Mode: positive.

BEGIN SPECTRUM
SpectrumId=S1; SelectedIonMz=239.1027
#1 m=58.0692 i=6
#2 m=84.0452 i=64 = C4H6NO+
#3 m=84.0810 i=5 = C5H10N+
#4 m=85.0457 i=5
#5 m=93.0341 i=10 = C6H5O+
#6 m=108.0439 i=30 = C6H6NO+
#7 m=109.0739 i=5
#8 m=110.0597 i=100 = C6H8NO+
#9 m=111.0658 i=7
#10 m=128.1069 i=14
#11 m=130.0481 i=14
#12 m=132.0702 i=5
#13 m=135.0700 i=10
#14 m=136.0388 i=7 = C7H6NO2+
#15 m=136.0733 i=6
#16 m=144.1019 i=5
#17 m=146.0593 i=12 = C9H8NO+
#18 m=148.0732 i=5
#19 m=149.0694 i=7
#20 m=160.0741 i=5
#21 m=168.1021 i=10 = C9H14NO2+
#22 m=175.0882 i=15
#23 m=176.0697 i=11 = C10H10NO2+
#24 m=193.0961 i=9
#25 m=196.0962 i=35 = C10H14NO3+
#26 m=222.0766 i=33 = C11H12NO4+
#27 m=223.0766 i=5
#28 m=237.1260 i=6
END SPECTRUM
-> Tentatively gamma-Glutaminyl-4-hydroxybenzene, NC(CCC(=O)Nc1ccc(O)cc1)C(=O)O or a related isomer (C11H14N2O4, [M+H]+). Class: Carboxylic acids and derivatives. Elutes at 0.4 min.
Candidates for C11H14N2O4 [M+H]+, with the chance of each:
  gamma-Glutaminyl-4-hydroxybenzene, NC(CCC(=O)Nc1ccc(O)cc1)C(=O)O (0.42)
  2-amino-5-(2-hydroxyanilino)-5-oxopentanoic acid, NC(CCC(=O)Nc1ccccc1O)C(=O)O (0.07)
  other (0.51)

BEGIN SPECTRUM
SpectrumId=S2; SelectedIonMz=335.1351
#1 m=95.0602 i=6 = C5H7N2+
#2 m=106.0649 i=13 = C7H8N+
#3 m=108.0448 i=20 = C6H6NO+
#4 m=110.0697 i=16
#5 m=120.0806 i=51 = C8H10N+
#6 m=121.0833 i=23
#7 m=122.0635 i=23
#8 m=134.0607 i=68 = C8H8NO+
#9 m=135.0647 i=7
#10 m=136.0759 i=7 = C8H10NO+
#11 m=147.0541 i=100
#12 m=148.0582 i=11
#13 m=149.0623 i=9
#14 m=150.0592 i=9
#15 m=152.0688 i=21
#16 m=162.0547 i=10 = C9H8NO2+
#17 m=164.0798 i=15
#18 m=166.0857 i=20 = C9H12NO2+
#19 m=167.0893 i=7
#20 m=180.0656 i=7 = C9H10NO3+
#21 m=200.0807 i=5
#22 m=226.0963 i=11
#23 m=227.1286 i=10
#24 m=242.0950 i=5
#25 m=243.1225 i=13
#26 m=254.0928 i=16 = C14H12N3O2+
#27 m=271.1189 i=51 = C14H15N4O2+
#28 m=272.1229 i=5
END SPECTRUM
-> Likely formula C15H18N4O5 ([M+H]+, ion C15H19N4O5+). Class: Carboxylic acids and derivatives. Elutes at 0.6 min.

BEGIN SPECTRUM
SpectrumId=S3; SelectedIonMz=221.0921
#1 m=86.0965 i=18
#2 m=106.0663 i=5
#3 m=120.0821 i=5
#4 m=124.0771 i=20
#5 m=125.0793 i=5
#6 m=130.0654 i=100 = C9H8N+
#7 m=131.0675 i=9
#8 m=132.0444 i=90 = C8H6NO+
#9 m=132.1031 i=5
#10 m=133.0487 i=7
#11 m=134.0638 i=5
#12 m=142.0876 i=7
#13 m=146.0588 i=8
#14 m=146.0811 i=6
#15 m=148.0744 i=7
#16 m=149.1066 i=5 = C9H13N2+
#17 m=157.0751 i=29 = C10H9N2+
#18 m=158.0603 i=91 = C10H8NO+
#19 m=159.0635 i=10
#20 m=160.0761 i=14 = C10H10NO+
#21 m=162.0555 i=19 = C9H8NO2+
#22 m=164.0724 i=5
#23 m=175.0875 i=20 = C10H11N2O+
#24 m=176.0855 i=6
#25 m=184.0962 i=5
#26 m=186.0538 i=14
#27 m=202.1088 i=7
#28 m=204.0632 i=6
END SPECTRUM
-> [M+H]+ of C11H12N2O3; best candidate, uncertain: Oxindolylalanine, NC(CC1C(=O)Nc2ccccc21)C(=O)O. Elutes at 0.6 min.
Candidates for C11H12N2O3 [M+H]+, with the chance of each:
  Oxindolylalanine, NC(CC1C(=O)Nc2ccccc21)C(=O)O (0.53)
  2-amino-3-(3-hydroxyindol-3-yl)propanoic acid, NC(CC1(O)C=Nc2ccccc21)C(=O)O (0.03)
  NC1CC2(O)C(O)c3ccccc3N2C1=O (in silico) (0.03)
  other (0.41)

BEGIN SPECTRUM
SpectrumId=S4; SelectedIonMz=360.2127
#1 m=70.0648 i=8 = C4H8N+
#2 m=72.0814 i=30 = C4H10N+
#3 m=84.0451 i=3
#4 m=85.0288 i=4 = C4H5O2+
#5 m=86.0594 i=3
#6 m=86.0966 i=100 = C5H12N+
#7 m=87.1007 i=6
#8 m=100.0761 i=4 = C5H10NO+
#9 m=102.0559 i=7 = C4H8NO2+
#10 m=110.0720 i=4
#11 m=127.0370 i=12 = C4H5N3O2+•
#12 m=130.0498 i=17 = C5H8NO3+
#13 m=131.0525 i=4
#14 m=134.0980 i=3
#15 m=145.0516 i=7
#16 m=147.0770 i=24 = C5H11N2O3+
#17 m=148.0599 i=73 = C5H10NO4+
#18 m=149.0626 i=7
#19 m=163.0733 i=9
#20 m=185.1646 i=100 = C10H21N2O+
#21 m=186.1653 i=4
#22 m=201.1172 i=3
#23 m=213.1602 i=10 = C11H21N2O2+
#24 m=216.1280 i=4
#25 m=229.1174 i=5 = C10H17N2O4+
#26 m=244.1274 i=11
#27 m=245.1329 i=16
#28 m=247.1291 i=42 = C10H19N2O5+
END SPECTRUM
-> Tentatively Ile-Val-Glu, CCC(C)C(N)C(=O)NC(C(=O)NC(CCC(=O)O)C(=O)O)C(C)C or a related isomer (C16H29N3O6, [M+H]+). Elutes at 0.8 min.
Candidates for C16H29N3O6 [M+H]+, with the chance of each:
  Leu-Val-Glu, CC(C)CC(N)C(=O)NC(C(=O)NC(CCC(=O)O)C(=O)O)C(C)C (0.18)
  Ile-Val-Glu, CCC(C)C(N)C(=O)NC(C(=O)NC(CCC(=O)O)C(=O)O)C(C)C (0.09)
  Val-Leu-Glu, CC(C)CC(NC(=O)C(N)C(C)C)C(=O)NC(CCC(=O)O)C(=O)O (0.04)
  other (0.69)

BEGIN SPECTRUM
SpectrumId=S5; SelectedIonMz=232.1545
#1 m=69.0706 i=6 = C5H9+
#2 m=85.0293 i=100 = C4H5O2+
#3 m=86.0964 i=44 = C5H12N+
#4 m=137.0575 i=5
#5 m=144.1028 i=21 = C7H14NO2+
#6 m=232.1524 i=15 = C11H22NO4+ precursor
END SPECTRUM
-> The ion is C11H22NO4+. Class: Fatty Acyls. A better scan would help confirm this. Elutes at 0.8 min.

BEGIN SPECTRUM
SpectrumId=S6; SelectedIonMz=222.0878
#1 m=91.0540 i=4
#2 m=106.0675 i=3
#3 m=107.0486 i=3
#4 m=111.0434 i=3
#5 m=118.0651 i=5 = C8H8N+
#6 m=119.0348 i=4
#7 m=119.0722 i=13 = C8H9N+•
#8 m=120.0799 i=9 = C8H10N+
#9 m=134.0597 i=100 = C8H8NO+
#10 m=135.0624 i=4
#11 m=158.0958 i=12
#12 m=176.1062 i=14
#13 m=204.0767 i=7 = C10H10N3O2+
#14 m=222.0887 i=7 = C10H12N3O3+ precursor
END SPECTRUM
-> Likely formula C10H11N3O3 ([M+H]+, ion C10H12N3O3+). Elutes at 0.8 min.

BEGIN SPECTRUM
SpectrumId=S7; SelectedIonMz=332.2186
#1 m=86.0969 i=100 = C5H12N+
#2 m=87.0997 i=10
#3 m=105.0310 i=10
#4 m=144.0803 i=7 = C10H10N+
#5 m=146.0596 i=18 = C9H8NO+
#6 m=149.0588 i=77
#7 m=150.0627 i=7
#8 m=188.0695 i=36
#9 m=199.1805 i=45 = C11H23N2O+
#10 m=200.1815 i=8
#11 m=205.0911 i=7
#12 m=219.1323 i=11
#13 m=227.1773 i=4
END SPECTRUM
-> Likely formula C15H29N3O5 ([M+H]+, ion C15H30N3O5+). Elutes at 0.9 min.
Candidates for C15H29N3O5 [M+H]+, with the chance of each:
  Leu-Leu-Ser, CC(C)CC(N)C(=O)NC(CC(C)C)C(=O)NC(CO)C(=O)O (0.08)
  Ile-Leu-Ser, CCC(C)C(N)C(=O)NC(CC(C)C)C(=O)NC(CO)C(=O)O (0.08)
  Ile-Ile-Ser, CCC(C)C(N)C(=O)NC(C(=O)NC(CO)C(=O)O)C(C)CC (0.06)
  Leu-Ser-Leu, CC(C)CC(N)C(=O)NC(CO)C(=O)NC(CC(C)C)C(=O)O (0.06)
  Leu-Ile-Ser, CCC(C)C(NC(=O)C(N)CC(C)C)C(=O)NC(CO)C(=O)O (0.04)
  other (0.68)

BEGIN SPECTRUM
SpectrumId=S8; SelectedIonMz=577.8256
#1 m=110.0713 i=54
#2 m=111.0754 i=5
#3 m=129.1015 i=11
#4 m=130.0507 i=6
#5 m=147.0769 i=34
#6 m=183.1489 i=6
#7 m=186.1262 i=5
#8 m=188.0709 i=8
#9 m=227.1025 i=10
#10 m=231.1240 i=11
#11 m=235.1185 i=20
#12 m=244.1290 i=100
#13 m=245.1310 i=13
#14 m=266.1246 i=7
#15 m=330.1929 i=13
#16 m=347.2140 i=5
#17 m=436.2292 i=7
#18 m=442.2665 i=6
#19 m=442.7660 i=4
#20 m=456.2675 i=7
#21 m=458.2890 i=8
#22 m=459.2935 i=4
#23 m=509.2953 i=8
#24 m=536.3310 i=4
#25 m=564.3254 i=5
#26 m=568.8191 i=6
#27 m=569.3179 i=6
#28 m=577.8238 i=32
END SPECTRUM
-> Fragments with one fitting formula: 147.0769 C5H11N2O3+, 110.0713 C5H8N3+. Commonly read as 110.0713 (histidine immonium), though other structures fit. Elutes at 1.0 min.

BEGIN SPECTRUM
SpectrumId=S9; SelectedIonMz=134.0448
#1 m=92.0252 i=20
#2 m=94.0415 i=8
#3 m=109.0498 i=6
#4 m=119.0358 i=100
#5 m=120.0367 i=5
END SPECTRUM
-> Ion formula probably C4H8NO4+. A better scan would help confirm this. Some main peaks are unassigned, so the spectrum may be mixed. Elutes at 1.2 min.

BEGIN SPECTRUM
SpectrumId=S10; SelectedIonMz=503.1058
#1 m=88.0404 i=5
#2 m=134.0440 i=20 = C4H8NO4+
#3 m=180.0212 i=100 = C9H7ClNO+
#4 m=181.0232 i=11
#5 m=182.0185 i=25
#6 m=208.0161 i=42 = C10H7ClNO2+
#7 m=209.0161 i=4
#8 m=210.0146 i=13
#9 m=222.0316 i=57 = C11H9ClNO2+
#10 m=223.0377 i=7
#11 m=224.0293 i=16
#12 m=226.0273 i=5 = C10H9ClNO3+
#13 m=246.0315 i=5 = C13H9ClNO2+
#14 m=250.0267 i=20 = C12H9ClNO3+
#15 m=251.0275 i=5
#16 m=252.0238 i=9
#17 m=295.0464 i=6
#18 m=323.0448 i=10
#19 m=341.0541 i=24 = C14H14ClN2O6+
#20 m=342.0538 i=5 = C18H13ClNO4+
#21 m=343.0523 i=6
#22 m=383.0628 i=7 = C16H16ClN2O7+
#23 m=385.0603 i=3
END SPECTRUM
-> Ion formula probably C20H24ClN2O11+. Elutes at 1.7 min.

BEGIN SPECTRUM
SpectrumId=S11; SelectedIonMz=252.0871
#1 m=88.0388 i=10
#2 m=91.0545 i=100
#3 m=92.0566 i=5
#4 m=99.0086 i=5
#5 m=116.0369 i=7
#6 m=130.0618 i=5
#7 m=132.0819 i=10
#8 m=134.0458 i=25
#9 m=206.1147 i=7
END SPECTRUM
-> Candidate ion formulas, none certain: C12H14NO5+ (46% of fragment height). The first would be C12H13NO5 as [M+H]+. If C12H14NO5+: peaks explained: 134.0458 C4H8NO4+, 99.0086 C4H3O3+, 91.0545 C7H7+, 88.0388 C3H6NO2+. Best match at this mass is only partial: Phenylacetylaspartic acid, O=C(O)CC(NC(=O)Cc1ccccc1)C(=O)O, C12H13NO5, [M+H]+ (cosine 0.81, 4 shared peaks). Elutes at 2.4 min.

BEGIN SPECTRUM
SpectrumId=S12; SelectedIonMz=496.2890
#1 m=70.0657 i=6 = C4H8N+
#2 m=86.0976 i=12
#3 m=155.0838 i=13
#4 m=158.0907 i=7
#5 m=175.1187 i=21 = C6H15N4O2+
#6 m=181.0983 i=26
#7 m=182.1055 i=6 = C9H14N2O2+•
#8 m=209.0893 i=33
#9 m=213.0865 i=8 = C9H13N2O4+
#10 m=230.1141 i=30
#11 m=231.1136 i=8 = C13H15N2O2+
#12 m=271.1768 i=8 = C12H23N4O3+
#13 m=493.1550 i=5
#14 m=496.2882 i=100 = C22H38N7O6+ precursor
END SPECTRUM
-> Likely formula C22H37N7O6 ([M+H]+, ion C22H38N7O6+). Class: Polypeptides. A better scan would help confirm this. Elutes at 2.5 min.

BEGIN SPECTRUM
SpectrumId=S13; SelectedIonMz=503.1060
#1 m=88.0397 i=5 = C3H6NO2+
#2 m=134.0443 i=15 = C4H8NO4+
#3 m=180.0211 i=100 = C9H7ClNO+
#4 m=181.0214 i=8
#5 m=182.0172 i=23
#6 m=194.0341 i=5
#7 m=208.0161 i=40 = C10H7ClNO2+
#8 m=209.0204 i=6
#9 m=210.0139 i=16
#10 m=221.9913 i=4
#11 m=222.0310 i=58 = C11H9ClNO2+
#12 m=223.0364 i=7
#13 m=224.0286 i=15
#14 m=226.0312 i=5
#15 m=230.0381 i=4
#16 m=239.1093 i=4
#17 m=250.0269 i=18 = C12H9ClNO3+
#18 m=252.0236 i=6
#19 m=288.0421 i=4
#20 m=295.0521 i=4
#21 m=323.0394 i=10 = C14H11O9+
#22 m=324.0487 i=4 = C11H15ClNO8+
#23 m=325.0356 i=4
#24 m=341.0547 i=18 = C14H14ClN2O6+
#25 m=342.0608 i=4
#26 m=343.0490 i=6 = C17H12ClN2O4+
#27 m=383.0658 i=5
#28 m=385.0588 i=5 = C19H14ClN2O5+
END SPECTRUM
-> Ion formula probably C20H24ClN2O11+. Elutes at 2.7 min.

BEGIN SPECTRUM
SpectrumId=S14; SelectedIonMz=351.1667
#1 m=70.0654 i=12 = C4H8N+
#2 m=91.0546 i=5 = C7H7+
#3 m=110.0711 i=93 = C5H8N3+
#4 m=111.0724 i=5
#5 m=119.0494 i=7 = C8H7O+
#6 m=136.0764 i=47 = C8H10NO+
#7 m=138.0649 i=11
#8 m=164.0815 i=7 = C8H10N3O+
#9 m=173.0928 i=38 = C7H13N2O3+
#10 m=181.1096 i=52 = C10H15NO2+•
#11 m=201.1254 i=4
#12 m=225.0990 i=6 = C9H13N4O3+
#13 m=235.0811 i=16
#14 m=236.0714 i=6 = C15H10NO2+
#15 m=253.0935 i=100 = C10H13N4O4+
#16 m=254.0935 i=12
#17 m=320.1691 i=5
#18 m=348.1661 i=38
#19 m=349.1778 i=16
END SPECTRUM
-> Ion formula probably C16H23N4O5+. Elutes at 3.1 min.

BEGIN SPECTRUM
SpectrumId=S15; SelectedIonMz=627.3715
#1 m=169.1335 i=29 = C9H17N2O+
#2 m=183.1495 i=23 = C10H19N2O+
#3 m=197.1280 i=63 = C10H17N2O2+
#4 m=198.1311 i=8
#5 m=199.1087 i=13 = C9H15N2O3+
#6 m=211.1447 i=35 = C11H19N2O2+
#7 m=215.1408 i=8
#8 m=217.1188 i=100
#9 m=218.1202 i=9
#10 m=268.1665 i=9
#11 m=292.2021 i=11 = C16H26N3O2+
#12 m=294.1821 i=19 = C15H24N3O3+
#13 m=300.1557 i=7 = C13H22N3O5+
#14 m=310.2128 i=26 = C16H28N3O3+
#15 m=312.1910 i=67 = C15H26N3O4+
#16 m=313.1924 i=11
#17 m=318.1672 i=49
#18 m=319.1708 i=8
#19 m=367.2339 i=7
#20 m=383.2647 i=9
#21 m=393.2500 i=21 = C20H33N4O4+
#22 m=394.2545 i=6
#23 m=411.2603 i=85
#24 m=412.2617 i=22
#25 m=528.3035 i=22 = C24H42N5O8+
#26 m=529.3058 i=6
#27 m=624.0326 i=22
#28 m=627.3713 i=78 = C29H51N6O9+ precursor
END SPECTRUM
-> Tentatively CCC(C)C(NC(=O)C1CCCN1C(=O)C(N)C(C)C)C(=O)NC(C(=O)N1CCCC1C(=O)NC(C(=O)O)C(C)O)C(C)O or a related isomer (C29H50N6O9, [M+H]+). Class: Polypeptides. Elutes at 3.3 min.
Candidates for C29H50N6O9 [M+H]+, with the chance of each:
  CCC(C)C(NC(=O)C1CCCN1C(=O)C(N)C(C)C)C(=O)NC(C(=O)N1CCCC1C(=O)NC(C(=O)O)C(C)O)C(C)O (0.38)
  CC(C)CC(NC(=O)C1CCCN1C(=O)C(N)C(C)C)C(=O)NC(C(=O)N1CCCC1C(=O)NC(C(=O)O)C(C)O)C(C)O (in silico) (0.04)
  other (0.58)

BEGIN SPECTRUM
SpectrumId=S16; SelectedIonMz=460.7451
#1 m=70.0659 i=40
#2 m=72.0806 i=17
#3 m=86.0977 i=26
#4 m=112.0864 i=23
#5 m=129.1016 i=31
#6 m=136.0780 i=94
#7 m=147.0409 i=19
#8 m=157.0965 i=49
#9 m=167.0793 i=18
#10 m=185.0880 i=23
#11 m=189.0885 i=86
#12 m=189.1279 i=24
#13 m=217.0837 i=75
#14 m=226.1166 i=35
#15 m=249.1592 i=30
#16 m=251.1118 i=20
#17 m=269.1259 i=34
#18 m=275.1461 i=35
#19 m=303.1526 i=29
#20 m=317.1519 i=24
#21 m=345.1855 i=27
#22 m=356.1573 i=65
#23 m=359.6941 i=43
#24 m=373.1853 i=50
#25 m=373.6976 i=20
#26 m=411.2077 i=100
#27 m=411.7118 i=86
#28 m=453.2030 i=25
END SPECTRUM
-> Fragments with one fitting formula: 112.0864 C5H10N3+, 72.0806 C4H10N+. Elutes at 3.3 min.

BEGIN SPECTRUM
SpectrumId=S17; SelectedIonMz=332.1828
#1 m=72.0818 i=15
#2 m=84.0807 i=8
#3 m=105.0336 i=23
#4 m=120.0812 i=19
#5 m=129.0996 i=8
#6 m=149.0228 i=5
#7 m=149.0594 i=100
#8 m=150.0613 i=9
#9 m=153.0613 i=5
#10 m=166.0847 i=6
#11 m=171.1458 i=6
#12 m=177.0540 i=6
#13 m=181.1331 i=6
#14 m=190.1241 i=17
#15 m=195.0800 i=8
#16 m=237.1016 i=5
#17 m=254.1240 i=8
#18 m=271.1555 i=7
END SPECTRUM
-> Fragments with one fitting formula: 120.0812 C8H10N+, 84.0807 C5H10N+. Commonly read as 120.0812 (phenylalanine immonium), though other structures fit. Elutes at 3.4 min.

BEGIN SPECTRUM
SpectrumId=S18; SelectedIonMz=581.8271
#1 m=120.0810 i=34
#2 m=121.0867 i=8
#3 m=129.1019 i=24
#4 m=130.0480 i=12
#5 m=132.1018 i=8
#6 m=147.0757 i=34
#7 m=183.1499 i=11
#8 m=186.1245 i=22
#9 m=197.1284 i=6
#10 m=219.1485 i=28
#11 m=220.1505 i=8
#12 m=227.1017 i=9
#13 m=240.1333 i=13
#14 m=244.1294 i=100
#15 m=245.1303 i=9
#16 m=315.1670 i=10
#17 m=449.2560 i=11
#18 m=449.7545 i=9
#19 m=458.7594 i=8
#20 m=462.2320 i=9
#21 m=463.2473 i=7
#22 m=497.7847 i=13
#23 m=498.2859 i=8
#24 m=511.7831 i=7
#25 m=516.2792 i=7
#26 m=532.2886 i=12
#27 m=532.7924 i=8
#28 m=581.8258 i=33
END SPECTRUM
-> Fragments with one fitting formula: 132.1018 C6H14NO2+, 129.1019 C6H13N2O+, 120.0810 C8H10N+. Commonly read as 120.0810 (phenylalanine immonium), though other structures fit. Elutes at 3.4 min.

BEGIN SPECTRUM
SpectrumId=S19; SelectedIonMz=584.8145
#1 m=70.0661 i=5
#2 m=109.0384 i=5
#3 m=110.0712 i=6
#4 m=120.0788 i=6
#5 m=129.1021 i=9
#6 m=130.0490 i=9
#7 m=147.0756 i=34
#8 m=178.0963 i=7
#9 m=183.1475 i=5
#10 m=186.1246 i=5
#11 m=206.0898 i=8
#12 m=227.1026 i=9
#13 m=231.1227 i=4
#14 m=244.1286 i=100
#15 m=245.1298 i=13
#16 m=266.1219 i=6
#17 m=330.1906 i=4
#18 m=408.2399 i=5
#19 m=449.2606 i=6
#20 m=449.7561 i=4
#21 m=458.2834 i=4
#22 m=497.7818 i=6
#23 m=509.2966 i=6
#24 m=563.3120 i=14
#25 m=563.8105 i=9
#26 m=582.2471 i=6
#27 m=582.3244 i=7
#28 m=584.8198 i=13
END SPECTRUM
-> Fragments with one fitting formula: 129.1021 C6H13N2O+, 110.0712 C5H8N3+. Elutes at 3.4 min.

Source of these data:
Source given for the study: food metagenome
Mass spectrometer: maXis
Run details: extract: ethanol-water (19:1); setting: solid material, frozen; material: Peas_cowpeas_field_peas_or_blackeye_peas_not_dried_cooked_NS_as_to_form_fat_not_added_in_cooking; food category: food_source_plant; method: C18 reverse phase UHPLC, ESI positive, Bruker maXis impact HD
Dataset: GFOP - Food - Beverage - Data set 1
Keywords: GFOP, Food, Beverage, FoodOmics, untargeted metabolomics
